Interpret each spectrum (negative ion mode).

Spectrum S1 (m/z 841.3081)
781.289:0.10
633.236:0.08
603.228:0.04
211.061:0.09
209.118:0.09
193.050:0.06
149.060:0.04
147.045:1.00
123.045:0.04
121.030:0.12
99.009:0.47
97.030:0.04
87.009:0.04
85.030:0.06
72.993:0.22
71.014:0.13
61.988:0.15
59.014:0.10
Fragments with one fitting formula: 99.009 C4H3O3-, 85.030 C4H5O2-, 72.993 C2HO3-, 71.014 C3H3O2-, 59.014 C2H3O2-. No confident formula. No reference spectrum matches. Energy setting: 27.5.

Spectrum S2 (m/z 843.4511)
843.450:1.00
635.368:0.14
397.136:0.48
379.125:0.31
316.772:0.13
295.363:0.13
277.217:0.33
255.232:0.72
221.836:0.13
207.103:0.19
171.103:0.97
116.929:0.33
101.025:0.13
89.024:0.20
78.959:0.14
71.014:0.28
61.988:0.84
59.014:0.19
Fragments with one fitting formula: 101.025 C4H5O3-, 89.024 C3H5O3-, 71.014 C3H3O2-, 59.014 C2H3O2-. Often a marker: 89.024 (lactate); isomers are possible. No confident formula. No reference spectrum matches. Energy setting: 27.5.

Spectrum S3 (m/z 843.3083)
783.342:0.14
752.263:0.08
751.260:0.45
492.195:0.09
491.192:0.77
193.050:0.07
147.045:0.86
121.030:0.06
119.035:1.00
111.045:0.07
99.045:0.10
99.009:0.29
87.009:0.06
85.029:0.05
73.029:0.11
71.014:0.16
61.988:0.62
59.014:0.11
Tentative composition C42H51O18-. Energy setting: 27.5.

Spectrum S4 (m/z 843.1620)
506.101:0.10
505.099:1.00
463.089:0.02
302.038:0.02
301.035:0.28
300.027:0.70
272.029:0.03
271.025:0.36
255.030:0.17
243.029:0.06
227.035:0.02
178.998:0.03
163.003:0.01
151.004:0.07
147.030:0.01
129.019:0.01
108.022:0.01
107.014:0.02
Tentative composition C38H35O22-. Energy setting: 27.5.

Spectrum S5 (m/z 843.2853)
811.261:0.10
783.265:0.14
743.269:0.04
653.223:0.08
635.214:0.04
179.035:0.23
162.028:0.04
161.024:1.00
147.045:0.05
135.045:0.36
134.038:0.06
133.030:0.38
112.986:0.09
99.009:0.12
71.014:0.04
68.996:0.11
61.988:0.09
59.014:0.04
Mass differences fit CH4O to 811.261, C2H4O2 to 783.265. Fragments with one fitting formula: 99.009 C4H3O3-. No confident formula. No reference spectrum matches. Energy setting: 27.5.

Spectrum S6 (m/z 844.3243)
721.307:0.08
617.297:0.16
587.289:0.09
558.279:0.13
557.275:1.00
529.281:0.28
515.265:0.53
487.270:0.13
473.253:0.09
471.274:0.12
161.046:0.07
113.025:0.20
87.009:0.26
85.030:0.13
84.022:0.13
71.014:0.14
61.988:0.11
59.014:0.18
Fragments with one fitting formula: 161.046 C6H9O5-, 113.025 C5H5O3-, 87.009 C3H3O3-, 85.030 C4H5O2-, 71.014 C3H3O2-, 59.014 C2H3O2-. Often a marker: 113.025 (hexuronic acid or hexose fragment); isomers are possible. No confident formula. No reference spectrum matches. Energy setting: 27.5.

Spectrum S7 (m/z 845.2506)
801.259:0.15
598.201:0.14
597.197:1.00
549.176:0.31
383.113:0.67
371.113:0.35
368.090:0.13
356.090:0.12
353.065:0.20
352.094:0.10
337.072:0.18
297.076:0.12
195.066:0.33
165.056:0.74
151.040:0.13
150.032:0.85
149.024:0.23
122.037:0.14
Tentative composition C40H45O20-. Energy setting: 27.5.

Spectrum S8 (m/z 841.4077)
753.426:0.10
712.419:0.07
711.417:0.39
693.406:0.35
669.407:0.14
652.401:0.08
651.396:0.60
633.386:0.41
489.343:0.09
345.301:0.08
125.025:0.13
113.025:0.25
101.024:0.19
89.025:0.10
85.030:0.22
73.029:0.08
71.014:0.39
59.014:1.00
Tentative composition C38H65O20-. Energy setting: 27.5.

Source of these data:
Study organism: Melia azedarach
MS platform: Q Exactive
Dataset: Reference metabolome of Melia azedarach, several tissues, redundant spectra removed
